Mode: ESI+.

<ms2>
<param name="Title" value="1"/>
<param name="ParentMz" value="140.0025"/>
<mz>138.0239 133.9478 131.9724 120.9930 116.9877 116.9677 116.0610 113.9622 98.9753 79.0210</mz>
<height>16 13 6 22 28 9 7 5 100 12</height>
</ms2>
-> Likely inorganic or metal-containing ion. A better scan would help confirm this. RT 3.3 min.

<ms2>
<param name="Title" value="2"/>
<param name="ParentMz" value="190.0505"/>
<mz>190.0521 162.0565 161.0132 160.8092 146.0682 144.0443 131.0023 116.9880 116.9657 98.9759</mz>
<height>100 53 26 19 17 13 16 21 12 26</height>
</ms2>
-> Mass differences fit CH2O2 to 144.0443. No confident formula. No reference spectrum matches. RT 3.5 min.

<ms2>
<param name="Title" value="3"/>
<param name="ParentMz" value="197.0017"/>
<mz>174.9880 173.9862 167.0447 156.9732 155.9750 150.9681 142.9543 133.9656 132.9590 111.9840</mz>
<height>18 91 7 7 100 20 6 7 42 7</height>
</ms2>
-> Likely inorganic or metal-containing ion. RT 3.5 min.

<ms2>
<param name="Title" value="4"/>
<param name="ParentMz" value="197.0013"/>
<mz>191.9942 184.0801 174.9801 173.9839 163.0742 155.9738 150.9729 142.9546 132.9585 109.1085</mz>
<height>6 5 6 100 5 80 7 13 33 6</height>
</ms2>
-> Likely inorganic or metal-containing ion. RT 3.5 min.

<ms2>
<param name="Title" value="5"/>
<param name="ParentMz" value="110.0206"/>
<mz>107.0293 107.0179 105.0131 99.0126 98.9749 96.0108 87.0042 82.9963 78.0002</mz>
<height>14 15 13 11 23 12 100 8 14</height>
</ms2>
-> Likely magnesium adduct ion: MgC2H4N3O+. A better scan would help confirm this. RT 3.7 min.

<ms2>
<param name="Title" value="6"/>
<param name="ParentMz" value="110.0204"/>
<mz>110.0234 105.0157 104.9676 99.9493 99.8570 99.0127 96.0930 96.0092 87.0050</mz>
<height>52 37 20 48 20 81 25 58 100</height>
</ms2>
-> Likely magnesium adduct ion: MgC2H4N3O+. A better scan would help confirm this. RT 3.9 min.

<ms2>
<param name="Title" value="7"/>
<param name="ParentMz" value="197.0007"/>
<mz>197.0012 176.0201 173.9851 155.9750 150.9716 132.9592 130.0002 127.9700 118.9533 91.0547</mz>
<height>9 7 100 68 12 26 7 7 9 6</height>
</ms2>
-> Likely inorganic or metal-containing ion. RT 4.1 min.

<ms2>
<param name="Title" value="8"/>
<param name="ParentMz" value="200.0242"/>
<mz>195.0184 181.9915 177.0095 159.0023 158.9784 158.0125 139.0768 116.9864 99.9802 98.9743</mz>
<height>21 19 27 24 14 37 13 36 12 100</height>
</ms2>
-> Likely calcium adduct ion: CaC6H10NO4+. A better scan would help confirm this. RT 4.1 min.

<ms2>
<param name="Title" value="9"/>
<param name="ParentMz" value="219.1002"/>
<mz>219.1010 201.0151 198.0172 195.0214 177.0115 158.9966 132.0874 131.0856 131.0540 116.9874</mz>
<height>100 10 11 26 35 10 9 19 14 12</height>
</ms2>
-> No confident formula. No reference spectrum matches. RT 4.5 min.

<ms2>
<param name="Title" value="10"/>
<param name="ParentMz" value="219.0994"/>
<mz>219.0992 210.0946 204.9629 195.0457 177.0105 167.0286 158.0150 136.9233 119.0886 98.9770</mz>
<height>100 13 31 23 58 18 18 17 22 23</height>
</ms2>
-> Ion formula probably C11H16NaO3+. This ion alone may not settle the call. Some main peaks are unassigned, so the spectrum may be mixed. RT 4.5 min.

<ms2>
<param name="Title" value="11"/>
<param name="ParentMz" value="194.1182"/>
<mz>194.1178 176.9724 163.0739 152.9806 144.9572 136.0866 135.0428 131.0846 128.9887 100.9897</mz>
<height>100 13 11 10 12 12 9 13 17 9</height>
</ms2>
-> Ion formula probably C11H16NO2+. A better scan would help confirm this. RT 4.5 min.

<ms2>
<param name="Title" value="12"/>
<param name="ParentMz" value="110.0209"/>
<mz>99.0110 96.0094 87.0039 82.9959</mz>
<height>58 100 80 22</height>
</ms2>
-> Likely magnesium adduct ion: MgC2H4N3O+. A better scan would help confirm this. RT 4.6 min.

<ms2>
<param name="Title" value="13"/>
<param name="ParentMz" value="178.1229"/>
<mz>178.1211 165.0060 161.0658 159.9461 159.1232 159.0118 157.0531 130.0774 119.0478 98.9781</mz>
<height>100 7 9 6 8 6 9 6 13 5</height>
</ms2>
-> Ion formula probably C11H16NO+. A better scan would help confirm this. RT 5.0 min.

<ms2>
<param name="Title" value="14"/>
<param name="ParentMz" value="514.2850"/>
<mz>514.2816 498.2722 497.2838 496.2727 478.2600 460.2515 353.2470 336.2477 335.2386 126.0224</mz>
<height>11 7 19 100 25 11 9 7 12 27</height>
<ann>"C26H44NO7S+ (precursor)" "" "" "C26H42NO6S+ loss of H2O" "C26H40NO5S+ loss of 2 H2O" "C26H38NO4S+ loss of 3 H2O" "" "" "C21H35OS+" "C2H8NO3S+"</ann>
</ms2>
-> Likely formula C26H43NO7S ([M+H]+, ion C26H44NO7S+). RT 5.5 min.
Structure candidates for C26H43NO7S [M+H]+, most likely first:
- 0.11 CC(CCC(=O)NCCS(=O)(=O)O)C1CCC2C3C(=O)C(O)C4CC(O)CCC4(C)C3CCC12C (in silico)
- 0.09 7-oxo-taurodeoxycholate, CC(CCC(=O)NCCS(=O)(=O)O)C1CCC2C3C(=O)CC4CC(O)CCC4(C)C3CC(O)C12C
- 0.80 not listed

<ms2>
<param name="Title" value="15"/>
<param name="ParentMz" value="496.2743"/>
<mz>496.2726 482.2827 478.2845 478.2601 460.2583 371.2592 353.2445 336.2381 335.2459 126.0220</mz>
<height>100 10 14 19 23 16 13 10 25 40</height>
<ann>"C26H42NO6S+ (precursor)" "" "" "C26H40NO5S+ loss of H2O" "" "" "C24H33O2+" "C16H34NO6+" "" "C2H8NO3S+"</ann>
</ms2>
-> Ion formula probably C26H42NO6S+. Class: Steroids and steroid derivatives. RT 5.7 min.

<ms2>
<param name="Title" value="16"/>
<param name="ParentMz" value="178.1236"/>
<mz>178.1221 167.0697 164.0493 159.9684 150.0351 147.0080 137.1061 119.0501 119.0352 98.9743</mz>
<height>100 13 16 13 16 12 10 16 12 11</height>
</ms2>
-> Ion formula probably C11H16NO+. A better scan would help confirm this. RT 5.7 min.

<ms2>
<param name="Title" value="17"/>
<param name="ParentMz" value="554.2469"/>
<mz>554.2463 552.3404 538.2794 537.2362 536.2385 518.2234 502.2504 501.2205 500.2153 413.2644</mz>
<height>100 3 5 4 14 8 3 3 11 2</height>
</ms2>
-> Mass differences fit 2 H2O to 518.2234, 3 H2O to 500.2153. Ranked ion formulas (unconfirmed): C27H35F3N3O6+ (72% of fragment height). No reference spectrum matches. RT 6.0 min.

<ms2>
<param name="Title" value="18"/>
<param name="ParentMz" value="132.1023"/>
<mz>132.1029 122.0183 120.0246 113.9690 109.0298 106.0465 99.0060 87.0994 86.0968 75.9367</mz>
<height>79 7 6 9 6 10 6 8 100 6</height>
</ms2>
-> Mass differences fit CH2O2 to 86.0968. Ranked ion formulas (unconfirmed): C6H14NO2+ (32% of fragment height). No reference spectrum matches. RT 6.5 min.

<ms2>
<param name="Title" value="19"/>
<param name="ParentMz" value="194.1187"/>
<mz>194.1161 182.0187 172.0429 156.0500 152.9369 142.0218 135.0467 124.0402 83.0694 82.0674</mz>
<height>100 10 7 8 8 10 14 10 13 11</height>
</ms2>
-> Ion formula probably C11H16NO2+. A better scan would help confirm this. RT 6.8 min.

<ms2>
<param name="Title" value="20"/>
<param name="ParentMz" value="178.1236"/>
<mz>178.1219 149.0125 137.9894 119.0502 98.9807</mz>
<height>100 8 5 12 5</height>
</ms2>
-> Ion formula probably C11H16NO+. A better scan would help confirm this. RT 6.9 min.

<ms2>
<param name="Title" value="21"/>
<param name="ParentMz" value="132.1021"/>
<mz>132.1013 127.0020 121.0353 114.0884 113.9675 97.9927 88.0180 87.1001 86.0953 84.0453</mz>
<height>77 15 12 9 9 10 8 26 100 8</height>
<ann>"C6H14NO2+ (precursor)" "" "" "" "" "" "" "" "C5H12N+ loss of CH2O2" "C4H6NO+ loss of C2H8O"</ann>
</ms2>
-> [M+H]+ of C6H13NO2; a weak lead is Leucine, CC(C)CC(N)C(=O)O or something close to it. Class: Carboxylic acids and derivatives. A better scan would help confirm this. RT 7.0 min.
Structure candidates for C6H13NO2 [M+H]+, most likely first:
- 0.54 Leucine, CC(C)CC(N)C(=O)O
- 0.07 Isoleucine, CCC(C)C(N)C(=O)O
- 0.39 not listed

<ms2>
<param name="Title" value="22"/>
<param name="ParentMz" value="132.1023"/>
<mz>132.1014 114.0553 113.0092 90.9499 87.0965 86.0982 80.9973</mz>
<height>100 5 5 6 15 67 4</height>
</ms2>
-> The ion is C6H14NO2+. RT 7.6 min.

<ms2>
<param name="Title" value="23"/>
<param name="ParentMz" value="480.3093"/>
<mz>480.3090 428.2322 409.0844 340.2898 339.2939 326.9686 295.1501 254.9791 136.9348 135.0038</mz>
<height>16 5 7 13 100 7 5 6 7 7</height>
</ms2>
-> Ion formula probably C23H47NO7P+. Some main peaks are unassigned, so the spectrum may be mixed. RT 8.5 min.

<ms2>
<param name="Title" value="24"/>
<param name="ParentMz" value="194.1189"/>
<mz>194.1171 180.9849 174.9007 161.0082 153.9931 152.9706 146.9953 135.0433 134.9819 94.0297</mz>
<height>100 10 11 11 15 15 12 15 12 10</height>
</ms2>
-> The ion is C11H16NO2+. A better scan would help confirm this. RT 8.6 min.

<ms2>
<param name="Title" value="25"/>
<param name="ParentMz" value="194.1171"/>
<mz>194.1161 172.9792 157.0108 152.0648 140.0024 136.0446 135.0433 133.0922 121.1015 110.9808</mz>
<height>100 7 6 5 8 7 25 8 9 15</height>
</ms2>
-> The ion is C11H16NO2+. RT 8.7 min.

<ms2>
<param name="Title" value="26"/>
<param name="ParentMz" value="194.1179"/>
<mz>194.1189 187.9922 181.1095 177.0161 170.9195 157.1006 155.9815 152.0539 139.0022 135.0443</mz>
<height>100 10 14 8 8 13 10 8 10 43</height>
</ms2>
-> Mass differences fit C3H9N to 135.0443. No confident formula. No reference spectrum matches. RT 8.7 min.

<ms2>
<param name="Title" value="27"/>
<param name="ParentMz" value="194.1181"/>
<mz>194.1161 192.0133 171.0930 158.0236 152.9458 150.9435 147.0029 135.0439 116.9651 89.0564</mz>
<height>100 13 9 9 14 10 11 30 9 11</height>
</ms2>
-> Ion formula probably C11H16NO2+. A better scan would help confirm this. RT 8.7 min.

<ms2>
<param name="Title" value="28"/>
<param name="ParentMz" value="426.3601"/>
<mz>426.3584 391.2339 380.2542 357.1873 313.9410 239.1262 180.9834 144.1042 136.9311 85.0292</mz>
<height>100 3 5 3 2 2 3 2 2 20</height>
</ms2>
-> The ion is C25H48NO4+. A better scan would help confirm this. RT 9.0 min.

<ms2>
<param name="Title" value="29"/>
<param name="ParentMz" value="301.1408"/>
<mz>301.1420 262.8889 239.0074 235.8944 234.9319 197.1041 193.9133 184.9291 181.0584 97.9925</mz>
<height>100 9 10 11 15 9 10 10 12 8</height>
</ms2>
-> The ion is C16H22NaO4+. This ion alone may not settle the call. RT 9.0 min.

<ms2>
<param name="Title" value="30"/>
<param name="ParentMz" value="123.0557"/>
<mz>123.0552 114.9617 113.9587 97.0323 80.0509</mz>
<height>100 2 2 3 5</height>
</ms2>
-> The ion is C6H7N2O+. A better scan would help confirm this. RT 9.4 min.

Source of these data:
Acquired on: maXis
Run type: pooled QC
Dataset: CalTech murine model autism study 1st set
Tags: mouse, autism, fecal, brain, placenta, intestine
Repository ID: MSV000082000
